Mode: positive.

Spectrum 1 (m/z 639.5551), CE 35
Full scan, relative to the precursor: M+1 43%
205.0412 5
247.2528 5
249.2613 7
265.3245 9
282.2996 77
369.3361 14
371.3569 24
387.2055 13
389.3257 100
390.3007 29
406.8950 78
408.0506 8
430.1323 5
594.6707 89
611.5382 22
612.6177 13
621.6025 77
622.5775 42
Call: Tentative composition C39H75O6+. Some main peaks are unassigned, so the spectrum may be mixed. RT 5997 s.

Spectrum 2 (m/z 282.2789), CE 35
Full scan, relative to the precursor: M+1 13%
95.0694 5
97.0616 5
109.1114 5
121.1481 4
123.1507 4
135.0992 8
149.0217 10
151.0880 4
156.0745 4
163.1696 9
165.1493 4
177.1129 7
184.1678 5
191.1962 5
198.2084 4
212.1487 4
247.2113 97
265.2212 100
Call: Tentative composition C18H36NO+. Some main peaks are unassigned, so the spectrum may be mixed. RT 5999 s.

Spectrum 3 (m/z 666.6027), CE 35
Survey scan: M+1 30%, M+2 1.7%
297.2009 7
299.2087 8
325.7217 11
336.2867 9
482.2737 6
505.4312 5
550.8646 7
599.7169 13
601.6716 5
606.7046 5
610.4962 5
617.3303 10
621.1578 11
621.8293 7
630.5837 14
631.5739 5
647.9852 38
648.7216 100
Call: Tentative composition C41H80NO5+. Some main peaks are unassigned, so the spectrum may be mixed. RT 6001 s.

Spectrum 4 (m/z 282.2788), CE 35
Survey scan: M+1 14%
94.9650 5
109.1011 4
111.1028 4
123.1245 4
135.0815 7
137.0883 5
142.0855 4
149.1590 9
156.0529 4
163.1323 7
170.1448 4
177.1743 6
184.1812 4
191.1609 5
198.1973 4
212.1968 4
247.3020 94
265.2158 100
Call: Tentative composition C18H36NO+. Some main peaks are unassigned, so the spectrum may be mixed. RT 6002 s.

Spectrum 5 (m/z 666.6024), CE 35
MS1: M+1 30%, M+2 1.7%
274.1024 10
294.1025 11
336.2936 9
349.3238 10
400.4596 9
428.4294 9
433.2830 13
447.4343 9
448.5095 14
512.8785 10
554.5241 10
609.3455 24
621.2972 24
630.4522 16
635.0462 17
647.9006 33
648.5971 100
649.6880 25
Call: Tentative composition C41H80NO5+. Some main peaks are unassigned, so the spectrum may be mixed. RT 6003 s.

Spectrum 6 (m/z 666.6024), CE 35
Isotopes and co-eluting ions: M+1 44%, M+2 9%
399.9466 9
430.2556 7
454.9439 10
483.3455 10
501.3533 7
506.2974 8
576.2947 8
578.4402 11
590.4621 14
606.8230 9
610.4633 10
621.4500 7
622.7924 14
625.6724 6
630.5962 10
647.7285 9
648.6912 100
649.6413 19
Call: Tentative composition C41H80NO5+. A better scan would help confirm this. Some main peaks are unassigned, so the spectrum may be mixed. RT 6006 s.

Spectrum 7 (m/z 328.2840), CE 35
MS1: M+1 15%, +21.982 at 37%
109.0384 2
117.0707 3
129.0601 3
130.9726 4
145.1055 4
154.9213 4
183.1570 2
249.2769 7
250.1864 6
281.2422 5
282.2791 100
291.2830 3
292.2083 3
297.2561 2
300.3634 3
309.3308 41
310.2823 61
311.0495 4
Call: Tentative composition C19H38NO3+. Some main peaks are unassigned, so the spectrum may be mixed. RT 6010 s.

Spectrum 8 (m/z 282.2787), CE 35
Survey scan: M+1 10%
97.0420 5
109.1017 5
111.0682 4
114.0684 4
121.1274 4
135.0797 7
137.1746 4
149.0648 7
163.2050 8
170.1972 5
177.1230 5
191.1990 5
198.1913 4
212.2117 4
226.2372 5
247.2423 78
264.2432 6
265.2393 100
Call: Tentative composition C18H36NO+. RT 6024 s.

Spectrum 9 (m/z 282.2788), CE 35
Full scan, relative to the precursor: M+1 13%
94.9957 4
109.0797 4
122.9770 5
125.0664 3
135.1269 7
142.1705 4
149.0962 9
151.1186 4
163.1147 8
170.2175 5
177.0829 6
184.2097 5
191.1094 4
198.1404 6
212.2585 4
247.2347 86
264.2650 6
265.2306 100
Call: Tentative composition C18H36NO+. Some main peaks are unassigned, so the spectrum may be mixed. RT 6026 s.

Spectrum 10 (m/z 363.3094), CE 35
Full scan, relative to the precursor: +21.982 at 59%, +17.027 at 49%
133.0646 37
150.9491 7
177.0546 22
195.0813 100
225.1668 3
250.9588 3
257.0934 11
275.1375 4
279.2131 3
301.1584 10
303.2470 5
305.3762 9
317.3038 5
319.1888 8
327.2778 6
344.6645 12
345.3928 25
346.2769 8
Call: Tentative formulas, best first: C20H43O5+, score 0.53. The first would be C20H42O5 as [M+H]+. RT 6029 s.

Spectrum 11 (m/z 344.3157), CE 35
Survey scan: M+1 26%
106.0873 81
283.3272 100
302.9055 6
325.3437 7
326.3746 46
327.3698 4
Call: Tentative composition C20H42NO3+. Some main peaks are unassigned, so the spectrum may be mixed. RT 6035 s.

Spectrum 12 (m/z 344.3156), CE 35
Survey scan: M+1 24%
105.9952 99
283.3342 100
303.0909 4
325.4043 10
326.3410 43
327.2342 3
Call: Composition C20H42NO3+; not identified further. Some main peaks are unassigned, so the spectrum may be mixed. RT 6036 s.

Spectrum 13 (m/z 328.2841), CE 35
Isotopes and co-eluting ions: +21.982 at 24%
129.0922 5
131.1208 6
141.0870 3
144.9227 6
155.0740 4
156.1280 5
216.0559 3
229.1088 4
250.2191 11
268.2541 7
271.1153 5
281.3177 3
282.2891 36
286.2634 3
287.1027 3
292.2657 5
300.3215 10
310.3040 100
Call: Tentative composition C19H38NO3+. Some main peaks are unassigned, so the spectrum may be mixed. RT 6037 s.

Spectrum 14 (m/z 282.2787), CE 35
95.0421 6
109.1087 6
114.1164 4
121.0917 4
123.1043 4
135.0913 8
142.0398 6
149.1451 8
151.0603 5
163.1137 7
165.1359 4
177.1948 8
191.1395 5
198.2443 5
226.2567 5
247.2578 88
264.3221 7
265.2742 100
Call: Tentative composition C18H36NO+. RT 6049 s.

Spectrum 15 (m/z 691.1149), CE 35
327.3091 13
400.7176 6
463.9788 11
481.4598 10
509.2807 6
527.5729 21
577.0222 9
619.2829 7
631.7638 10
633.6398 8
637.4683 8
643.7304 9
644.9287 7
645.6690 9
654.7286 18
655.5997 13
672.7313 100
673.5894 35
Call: Likely inorganic or metal-containing ion. RT 6049 s.

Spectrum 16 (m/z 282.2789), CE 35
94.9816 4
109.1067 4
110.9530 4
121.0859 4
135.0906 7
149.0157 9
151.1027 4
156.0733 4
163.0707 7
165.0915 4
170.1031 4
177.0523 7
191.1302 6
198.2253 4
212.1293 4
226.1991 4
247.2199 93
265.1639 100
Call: Tentative composition C18H36NO+. Some main peaks are unassigned, so the spectrum may be mixed. RT 6053 s.

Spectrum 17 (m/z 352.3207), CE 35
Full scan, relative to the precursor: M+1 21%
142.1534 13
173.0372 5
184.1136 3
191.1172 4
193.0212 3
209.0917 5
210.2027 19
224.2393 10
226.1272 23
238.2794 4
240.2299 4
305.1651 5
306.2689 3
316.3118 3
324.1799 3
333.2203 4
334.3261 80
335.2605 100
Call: Tentative composition C22H42NO2+. A better scan would help confirm this. Some main peaks are unassigned, so the spectrum may be mixed. RT 6061 s.

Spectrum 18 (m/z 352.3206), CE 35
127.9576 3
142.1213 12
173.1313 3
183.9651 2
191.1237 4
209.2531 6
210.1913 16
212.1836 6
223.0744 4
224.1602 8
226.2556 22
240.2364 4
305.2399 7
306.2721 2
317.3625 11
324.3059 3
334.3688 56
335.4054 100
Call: Tentative composition C22H42NO2+. A better scan would help confirm this. Some main peaks are unassigned, so the spectrum may be mixed. RT 6063 s.

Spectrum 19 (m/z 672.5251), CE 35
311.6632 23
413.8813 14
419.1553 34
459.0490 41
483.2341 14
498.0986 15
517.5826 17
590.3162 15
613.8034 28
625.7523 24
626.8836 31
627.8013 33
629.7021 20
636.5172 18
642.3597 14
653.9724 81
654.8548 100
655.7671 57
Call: Likely inorganic or metal-containing ion. The spectrum may be mixed. RT 6066 s.

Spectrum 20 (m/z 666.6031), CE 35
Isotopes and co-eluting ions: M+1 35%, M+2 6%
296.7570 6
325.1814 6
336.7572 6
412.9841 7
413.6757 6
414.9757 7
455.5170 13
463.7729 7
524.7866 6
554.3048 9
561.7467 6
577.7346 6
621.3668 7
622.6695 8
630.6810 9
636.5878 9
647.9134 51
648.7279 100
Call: Likely inorganic or metal-containing ion. RT 6076 s.

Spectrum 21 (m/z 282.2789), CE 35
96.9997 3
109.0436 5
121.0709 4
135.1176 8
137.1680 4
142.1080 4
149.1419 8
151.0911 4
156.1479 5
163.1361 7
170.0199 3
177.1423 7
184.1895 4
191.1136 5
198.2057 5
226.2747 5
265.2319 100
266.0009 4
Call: Tentative composition C18H36NO+. A better scan would help confirm this. Some main peaks are unassigned, so the spectrum may be mixed. RT 6077 s.

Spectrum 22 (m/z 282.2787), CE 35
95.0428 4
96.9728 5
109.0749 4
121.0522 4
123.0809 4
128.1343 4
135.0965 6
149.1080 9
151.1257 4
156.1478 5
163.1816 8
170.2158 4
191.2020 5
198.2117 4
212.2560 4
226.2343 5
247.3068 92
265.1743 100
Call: Tentative composition C18H36NO+. A better scan would help confirm this. Some main peaks are unassigned, so the spectrum may be mixed. RT 6081 s.

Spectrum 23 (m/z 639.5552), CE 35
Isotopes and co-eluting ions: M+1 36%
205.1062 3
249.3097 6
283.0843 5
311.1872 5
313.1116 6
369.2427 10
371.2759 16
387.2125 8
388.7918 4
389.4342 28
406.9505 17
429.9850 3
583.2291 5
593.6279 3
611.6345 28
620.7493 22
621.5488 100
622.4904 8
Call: Tentative composition C39H75O6+. RT 6083 s.

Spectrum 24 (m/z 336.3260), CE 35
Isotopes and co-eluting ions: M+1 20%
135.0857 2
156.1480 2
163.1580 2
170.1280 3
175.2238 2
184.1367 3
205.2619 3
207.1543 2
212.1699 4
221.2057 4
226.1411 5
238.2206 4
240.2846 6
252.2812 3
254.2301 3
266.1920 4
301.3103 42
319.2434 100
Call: Tentative composition C22H42NO+. A better scan would help confirm this. Some main peaks are unassigned, so the spectrum may be mixed. RT 6086 s.

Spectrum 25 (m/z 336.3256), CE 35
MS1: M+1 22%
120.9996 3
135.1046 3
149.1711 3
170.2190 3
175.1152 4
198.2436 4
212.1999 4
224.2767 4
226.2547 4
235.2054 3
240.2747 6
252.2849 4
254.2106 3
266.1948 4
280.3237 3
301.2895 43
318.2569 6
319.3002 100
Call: Tentative composition C22H42NO+. RT 6087 s.
Annotated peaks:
  m/z 301.2895 C22H37+ (loss of H2O + NH3)
  m/z 319.3002 C22H39O+ (loss of NH3)

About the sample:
Mass spectrometer: LTQ-FT (Thermo Fisher Scientific)
Sample: blank or medium control
Project: LC-MS analysis of parsley
